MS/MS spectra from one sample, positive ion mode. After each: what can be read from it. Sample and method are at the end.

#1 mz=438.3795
69.070:4
71.085:21 [C5H11+]
73.065:1
83.086:1
85.101:12 [C6H13+]
87.044:4 [C4H7O2+]
89.060:100
97.101:2
103.039:7 [C4H7O3+]
103.075:3
107.070:1
111.117:1
117.091:1
131.070:2
133.086:55
151.097:5 [C6H15O4+]
177.112:8
195.123:5 [C8H19O5+]
207.123:2
239.149:47 [C10H23O6+]
253.129:2
421.354:7 [C23H49O6+]
Identity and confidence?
C23H52NO6+; most likely C23H48O6 as [M+NH4]+. No structure assigned. Class: Organooxygen compounds. Eluted at 10.9 min.
Ranked candidates for C23H48O6 [M+NH4]+: 13% 2-[2-[2-[2-(2-tridecoxyethoxy)ethoxy]ethoxy]ethoxy]ethanol, CCCCCCCCCCCCCOCCOCCOCCOCCOCCO; 8% CCCCCCCCCCCC(C)OCCOCCOCCOCCOCCO (in silico); 3% CCCCCCCC(CCCCC)OCCOCCOCCOCCOCCO; 76% other

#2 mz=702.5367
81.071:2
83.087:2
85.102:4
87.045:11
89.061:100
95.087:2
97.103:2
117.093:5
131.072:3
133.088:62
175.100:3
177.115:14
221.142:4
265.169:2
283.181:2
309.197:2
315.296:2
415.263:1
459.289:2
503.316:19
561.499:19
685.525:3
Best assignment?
Best ion formula, uncertain: C35H76NO12+. Eluted at 10.9 min.

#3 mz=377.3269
69.070:6 [C5H9+]
71.085:44 [C5H11+]
81.070:1
83.085:2
85.101:22 [C6H13+]
87.044:2
89.059:100
95.085:2
97.101:2
107.070:3
109.101:1
111.117:1
133.086:35
151.096:6 [C6H15O4+]
177.112:5
195.102:1
195.123:28 [C8H19O5+]
377.327:1 [C21H45O5+ (precursor)]
Best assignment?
[M+H]+ of C21H44O5; a weak lead is 2-[2-[2-(2-tridecoxyethoxy)ethoxy]ethoxy]ethanol, CCCCCCCCCCCCCOCCOCCOCCOCCO or something close to it. Class: Organooxygen compounds. Eluted at 10.9 min.
Ranked candidates for C21H44O5 [M+H]+: 57% 2-[2-[2-(2-tridecoxyethoxy)ethoxy]ethoxy]ethanol, CCCCCCCCCCCCCOCCOCCOCCOCCO; 43% other

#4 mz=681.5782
83.085:1
97.076:2
97.101:1
113.071:1
115.086:100 [C5H11N2O+]
116.070:12 [C5H10NO2+]
133.097:3
141.065:2
159.076:4
237.221:2
305.295:2
309.290:1
333.290:9 [C21H37N2O+]
351.301:34 [C21H39N2O2+]
352.285:15 [C21H38NO3+]
369.311:19 [C21H41N2O3+]
387.323:2
681.577:29 [C40H77N2O6+ (precursor)]
What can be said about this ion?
[M+H]+ of C40H76N2O6; a weak lead is CCCCCCCCCCCCCC(CC(=O)NC(CCCN)C(=O)O)OC(=O)CC(O)CCCCCCCC1CC1CCCCCC or something close to it. Class: Carboxylic acids and derivatives. Eluted at 10.9 min.
Ranked candidates for C40H76N2O6 [M+H]+: 19% CCCCCCCCCCCCCC(CC(=O)NC(CCCN)C(=O)O)OC(=O)CC(O)CCCCCCCC1CC1CCCCCC; 19% CCCCCCCCCCCCCC(CC(=O)NC(CCCN)C(=O)O)OC(=O)C(O)CCCCCCCCC1CC1CCCCCC; 62% other

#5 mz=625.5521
81.069:2
83.085:2
95.085:1
97.076:2
97.101:2
115.086:100 [C5H11N2O+]
116.070:10 [C5H10NO2+]
121.101:1
133.097:3
141.065:3
157.097:1
159.076:2
237.221:4
305.295:2
333.290:9 [C21H37N2O+]
351.301:36 [C21H39N2O2+]
352.285:11 [C21H38NO3+]
369.311:24 [C21H41N2O3+]
371.327:4 [C21H43N2O3+]
387.322:3
607.542:2
625.551:17 [C37H73N2O5+ (precursor)]
Identity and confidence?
[M+H]+ of C37H72N2O5; a weak lead is CCCCCCCCCCCCCCCC(=O)OC(CCCCCCCCCCCCC)CC(=O)NC(CCCN)C(=O)O or something close to it. Class: Carboxylic acids and derivatives. Eluted at 10.9 min.
Ranked candidates for C37H72N2O5 [M+H]+: 42% CCCCCCCCCCCCCCCC(=O)OC(CCCCCCCCCCCCC)CC(=O)NC(CCCN)C(=O)O; 4% CCCCCCCCCCCCCCCC(=O)OC(CCCCCCCC)CCCCCCC(=O)NC(CCCN)C(=O)O; 54% other

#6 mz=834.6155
89.060:100 [C4H9O2+]
117.091:7 [C6H13O2+]
131.070:6 [C6H11O3+]
133.086:88 [C6H13O3+]
175.096:5 [C8H15O4+]
177.112:23 [C8H17O4+]
221.138:8 [C10H21O5+]
265.165:4
283.176:3
309.191:4
315.290:2
327.203:2
353.217:2
371.228:2
397.241:2
415.253:2
485.297:1
503.305:1
591.355:2
635.384:23 [C28H59O15+]
817.585:3
834.613:15 [C41H88NO15+ (precursor)]
Which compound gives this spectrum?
[M+NH4]+ of C41H84O15; a weak lead is CCCCCCCCCCCCCOCCOCCOCCOCCOCCOCCOCCOCCOCCOCCOCCOCCOCCOCCO or something close to it. Class: Organooxygen compounds. Eluted at 10.9 min.
Ranked candidates for C41H84O15 [M+NH4]+: 37% CCCCCCCCCCCCCOCCOCCOCCOCCOCCOCCOCCOCCOCCOCCOCCOCCOCCOCCO; 5% CC(C)CCCCCCCCCCOCCOCCOCCOCCOCCOCCOCCOCCOCCOCCOCCOCCOCCOCCO; 58% other

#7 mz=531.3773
89.060:2
133.085:1
231.147:82 [C12H20N2NaO+]
232.131:18 [C12H19NNaO2+]
257.162:1
260.125:1
277.153:22 [C13H22N2NaO3+]
319.163:8 [C15H24N2NaO4+]
513.365:2
531.378:100 [C29H52N2NaO5+ (precursor)]
What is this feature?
Best ion formula, uncertain: C29H52N2NaO5+. Eluted at 10.9 min.

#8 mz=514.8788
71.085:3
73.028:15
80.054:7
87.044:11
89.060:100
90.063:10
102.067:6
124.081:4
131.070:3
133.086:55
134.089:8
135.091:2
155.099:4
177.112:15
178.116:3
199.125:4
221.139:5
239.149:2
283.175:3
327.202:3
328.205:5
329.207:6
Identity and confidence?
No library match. Formula: undetermined. By mass alone: 133.086 C6H13O3+, 89.060 C4H9O2+, 87.044 C4H7O2+, 73.028 C3H5O2+. Eluted at 10.9 min.

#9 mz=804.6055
87.044:19 [C4H7O2+]
89.060:100 [C4H9O2+]
95.085:5 [C7H11+]
101.060:4 [C5H9O2+]
103.039:26 [C4H7O3+]
117.091:8 [C6H13O2+]
131.070:8 [C6H11O3+]
133.086:88 [C6H13O3+]
175.097:7 [C8H15O4+]
177.113:23 [C8H17O4+]
215.128:3
221.139:8 [C10H21O5+]
265.166:5
283.176:3
309.192:4 [C14H29O7+]
333.153:3
351.164:3
353.179:7
563.506:28
591.361:16 [C26H55O14+]
605.344:4
787.582:5
Annotation?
Best ion formula, uncertain: C40H86NO14+. Class: Organooxygen compounds. Eluted at 11.0 min.
Ranked candidates for C40H82O14 [M+NH4]+: 42% CCCCCCCCCCCCCCOCCOCCOCCOCCOCCOCCOCCOCCOCCOCCOCCOCCOCCO; 58% other

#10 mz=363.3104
69.070:2
71.085:15 [C5H11+]
73.028:1
73.065:2
83.085:1
85.101:8 [C6H13+]
87.044:2
89.060:100
97.101:1
107.070:2
111.116:1
133.086:27
151.097:4 [C6H15O4+]
177.113:3
195.123:13 [C8H19O5+]
What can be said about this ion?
Likely 3,6,9,12-Tetraoxatetracosan-1-ol, CCCCCCCCCCCCOCCOCCOCCOCCO or a close isomer (C20H42O5, [M+H]+). Class: Organooxygen compounds. Eluted at 11.0 min.
Ranked candidates for C20H42O5 [M+H]+: 88% 3,6,9,12-Tetraoxatetracosan-1-ol, CCCCCCCCCCCCOCCOCCOCCOCCO; 12% other

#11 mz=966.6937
113.060:2
117.091:5 [C6H13O2+]
131.070:10 [C6H11O3+]
133.086:100 [C6H13O3+]
175.097:7 [C8H15O4+]
177.112:27 [C8H17O4+]
219.124:3
221.139:7 [C10H21O5+]
239.150:1
265.166:3
283.176:3
309.192:4 [C14H29O7+]
353.219:3
371.230:2
397.247:3
441.272:3
485.296:1
547.337:1
723.435:2
767.466:26 [C34H71O18+]
949.673:2
966.698:27 [C47H100NO18+ (precursor)]
Best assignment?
C47H100NO18+; most likely C47H96O18 as [M+NH4]+. No structure assigned. Eluted at 11.0 min.
Ranked candidates for C47H96O18 [M+NH4]+: 30% CCCCCCCCCCCCCOCCOCCOCCOCCOCCOCCOCCOCCOCCOCCOCCOCCOCCOCCOCCOCCOCCO; 8% CC(C)CCCCCCCCCCOCCOCCOCCOCCOCCOCCOCCOCCOCCOCCOCCOCCOCCOCCOCCOCCOCCO; 62% other

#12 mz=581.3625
74.006:8 [C2H4NS+]
85.011:4 [C4H5S+]
87.026:9 [C4H7S+]
89.006:4
95.086:3
107.016:6 [C3H7O2S+]
114.037:6 [C5H8NS+]
115.021:8 [C5H7OS+]
120.081:25 [C8H10N+]
132.048:5 [C5H10NOS+]
133.032:19 [C5H9O2S+]
150.058:8 [C5H12NO2S+]
160.043:7 [C6H10NO2S+]
166.086:19 [C9H12NO2+]
179.038:34 [C6H11O4S+]
256.264:100 [C16H34NO+]
267.080:4
298.275:6 [C18H36NO2+]
371.262:3
388.289:20 [C21H42NO3S+]
398.273:19 [C22H40NO3S+]
416.284:13 [C22H42NO4S+]
Annotation?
C31H53N2O6S+; most likely C31H52N2O6S as [M+H]+. No structure assigned. Class: Carboxylic acids and derivatives. Eluted at 11.0 min.

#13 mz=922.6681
113.060:2
117.091:4 [C6H13O2+]
131.070:9 [C6H11O3+]
133.086:100 [C6H13O3+]
175.096:7 [C8H15O4+]
177.112:26 [C8H17O4+]
219.123:2
221.139:7 [C10H21O5+]
223.155:1
265.165:4 [C12H25O6+]
283.176:3
309.191:5 [C14H29O7+]
327.202:2
353.217:4
397.244:3
415.255:1
441.270:2
485.296:1
635.384:1
679.411:3
723.437:30 [C32H67O17+]
922.666:23 [C45H96NO17+ (precursor)]
Which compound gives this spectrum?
Best ion formula, uncertain: C45H96NO17+. Eluted at 11.0 min.
Ranked candidates for C45H92O17 [M+NH4]+: 32% CCCCCCCCCCCCCOCCOCCOCCOCCOCCOCCOCCOCCOCCOCCOCCOCCOCCOCCOCCOCCO; 68% other

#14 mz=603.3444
81.070:5 [C6H9+]
83.086:5 [C6H11+]
89.060:34
90.063:8
91.063:3
95.086:6 [C7H11+]
109.101:4 [C8H13+]
131.014:7
133.086:15
134.090:6
135.118:4
173.025:21 [C5H10NaO3S+]
188.069:11 [C9H11NNaO2+]
218.046:24 [C6H13NNaO4S+]
348.252:5
400.189:12
417.263:6
418.262:5 [C21H40NO5S+]
438.267:17 [C24H40NO4S+]
456.277:98
495.320:8
603.347:100 [C31H52N2NaO6S+ (precursor)]
Best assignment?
C31H52N2NaO6S+; most likely C31H52N2O6S as [M+Na]+. No structure assigned. Class: Carboxylic acids and derivatives. Another ion of the same compound would help confirm this. Eluted at 11.0 min.

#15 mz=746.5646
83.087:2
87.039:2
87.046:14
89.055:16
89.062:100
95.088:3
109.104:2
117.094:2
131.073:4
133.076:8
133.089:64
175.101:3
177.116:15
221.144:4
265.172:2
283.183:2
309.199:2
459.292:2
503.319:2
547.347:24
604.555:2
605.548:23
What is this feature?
Best ion formula, uncertain: C37H80NO13+. This scan alone may not settle the call. Much of the strong signal is not assigned to this ion. Eluted at 11.0 min.

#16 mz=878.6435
117.091:4
130.086:1
131.070:7 [C6H11O3+]
133.086:100 [C6H13O3+]
175.097:6 [C8H15O4+]
177.112:25 [C8H17O4+]
219.123:2
221.139:7 [C10H21O5+]
223.154:1
265.165:3
283.175:4
309.191:3
327.201:2
353.217:3
371.229:2
397.244:2
441.270:2
459.280:2
591.358:2
635.385:2
679.410:30 [C30H63O16+]
878.642:18 [C43H92NO16+ (precursor)]
Best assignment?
Best ion formula, uncertain: C43H92NO16+. Eluted at 11.0 min.
Ranked candidates for C43H88O16 [M+NH4]+: 32% CCCCCCCCCCCCCOCCOCCOCCOCCOCCOCCOCCOCCOCCOCCOCCOCCOCCOCCOCCO; 68% other

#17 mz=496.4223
71.086:3
85.101:2
87.044:20 [C4H7O2+]
89.060:100
103.039:57 [C4H7O3+]
103.075:6 [C5H11O2+]
131.070:12 [C6H11O3+]
133.086:52
147.065:5 [C6H11O4+]
163.097:4
165.112:2
175.097:7 [C8H15O4+]
177.112:14
191.091:3
195.123:5 [C8H19O5+]
197.190:2
207.123:2
239.149:4 [C10H23O6+]
251.149:11 [C11H23O6+]
279.144:5
283.175:41 [C12H27O7+]
297.155:25
What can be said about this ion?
C26H58NO7+; most likely C26H54O7 as [M+NH4]+. No structure assigned. Eluted at 11.0 min.
Ranked candidates for C26H54O7 [M+NH4]+: 30% 3,6,9,12,15,18-Hexaoxadotriacontan-1-ol, CCCCCCCCCCCCCCOCCOCCOCCOCCOCCOCCO; 7% CCCCCCCCCCCCC(C)OCCOCCOCCOCCOCCOCCO (in silico); 63% other

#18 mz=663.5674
97.076:2
113.070:1
115.086:100 [C5H11N2O+]
141.065:5 [C6H9N2O2+]
237.221:1
305.295:2
309.290:1
333.290:9 [C21H37N2O+]
351.300:52 [C21H39N2O2+]
369.311:13 [C21H41N2O3+]
439.203:2
495.266:4
522.460:1
551.329:2
607.390:1
What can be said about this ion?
C40H75N2O5+; most likely C40H74N2O5 as [M+H]+. No structure assigned. Class: Carboxylic acids and derivatives. Eluted at 11.0 min.
Ranked candidates for C40H74N2O5 [M+H]+: 21% Cepaciamide A, CCCCCCCCCCCCCC(CC(=O)NC1CCCNC1=O)OC(=O)C(O)CCC1CC1CCCCCCCCCCCC; 6% CCCCCCCCCCCCCC(CC(=O)NC1CCCNC1=O)OC(=O)C(O)CCCCCCCCC1CC1CCCCCC; 73% other

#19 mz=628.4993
85.101:2
87.044:12 [C4H7O2+]
89.060:100 [C4H9O2+]
103.039:26 [C4H7O3+]
103.075:1
117.091:2
131.070:4
133.086:61 [C6H13O3+]
147.065:2
175.096:3
177.112:13 [C8H17O4+]
197.190:1
207.122:1
221.138:4
235.118:1
239.149:1
265.165:1
283.176:2
327.201:3
371.228:3
415.254:26 [C18H39O10+]
429.233:5
Best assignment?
[M+NH4]+ of C32H66O10; a weak lead is CCCCCCCCCCCCCCOCCOCCOCCOCCOCCOCCOCCOCCOCCO or something close to it. Class: Organooxygen compounds. Eluted at 11.0 min.
Ranked candidates for C32H66O10 [M+NH4]+: 64% CCCCCCCCCCCCCCOCCOCCOCCOCCOCCOCCOCCOCCOCCO; 36% other

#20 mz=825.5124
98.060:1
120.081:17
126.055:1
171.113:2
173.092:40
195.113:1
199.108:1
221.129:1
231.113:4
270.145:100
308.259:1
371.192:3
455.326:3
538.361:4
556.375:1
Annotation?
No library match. Formula: undetermined. By mass alone: 173.092 C7H13N2O3+, 120.081 C8H10N+. Eluted at 11.0 min.

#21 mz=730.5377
83.087:6
87.045:2
89.061:15
93.071:3
95.087:14
97.103:5
107.087:3
109.103:7
121.103:6
123.119:2
133.088:10
135.119:7
149.135:3
173.157:2
177.115:2
265.258:5
294.285:4
325.280:2
503.315:5 [C26H48O7P+]
589.364:2
589.417:3
589.530:100 [C35H74O4P+]
Annotation?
Best ion formula, uncertain: C40H77NO8P+. Eluted at 11.0 min.

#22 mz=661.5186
87.044:8 [C4H7O2+]
88.047:3
89.060:100 [C4H9O2+]
90.063:28
91.064:11
92.067:1
131.070:2
132.074:1
133.086:52 [C6H13O3+]
134.089:22
135.091:12
136.094:1
177.112:9 [C8H17O4+]
178.116:7
179.118:4
221.140:2
417.259:1
460.285:4
461.288:16
461.357:1
462.291:16
661.528:3 [C32H73N2O11+ (precursor)]
Annotation?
Best ion formula, uncertain: C32H73N2O11+. Another ion of the same compound would help confirm this. Eluted at 11.1 min.

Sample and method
Organism or sample type: Burkholderia
Mass spectrometer: Orbitrap ID-X
Preparation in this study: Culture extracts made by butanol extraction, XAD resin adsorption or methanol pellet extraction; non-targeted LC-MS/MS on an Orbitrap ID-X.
Extract: butanol
Method: Orbitrap ID-X LC-MS/MS
Medium: M20
Title: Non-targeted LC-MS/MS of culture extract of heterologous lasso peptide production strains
